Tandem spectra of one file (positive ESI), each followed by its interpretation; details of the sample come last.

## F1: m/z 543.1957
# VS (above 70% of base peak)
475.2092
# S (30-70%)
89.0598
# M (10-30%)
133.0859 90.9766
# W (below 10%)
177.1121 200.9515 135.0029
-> Low-mass fragments fit 133.0859 C6H13O3+, 89.0598 C4H9O2+. Commonly read as 133.0859 (polyethylene glycol unit), 89.0598 (polyethylene glycol unit), though other structures fit. Elutes at 368 s.

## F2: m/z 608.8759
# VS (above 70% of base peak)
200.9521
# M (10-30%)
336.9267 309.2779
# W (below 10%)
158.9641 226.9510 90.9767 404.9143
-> Reads as inorganic or metal-containing ion. Confidence 0.80. Elutes at 585 s.

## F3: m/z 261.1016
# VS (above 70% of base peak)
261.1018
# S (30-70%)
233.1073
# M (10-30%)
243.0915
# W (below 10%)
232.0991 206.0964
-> Ion C17H13N2O+, likely [M+H]+ of C17H12N2O; structure open. Confidence 0.74. Elutes at 228 s.
Annotated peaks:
206.0964: C15H12N+
232.0991: C16H12N2+•
233.1073: C16H13N2+
243.0915: C17H11N2+
261.1018: precursor

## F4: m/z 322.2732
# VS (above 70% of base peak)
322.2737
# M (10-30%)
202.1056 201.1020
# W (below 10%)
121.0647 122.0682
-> Composition C20H36NO2+; not identified further. A better scan would help confirm this. Elutes at 261 s.

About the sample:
Sample origin: Homo sapiens
Acquired on: Q Exactive
Material: tooth powder
Extract: methanol-water (1:1)
Method: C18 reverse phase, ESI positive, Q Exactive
Clinical group: no disease reported
Study: phase2 1000 teeth
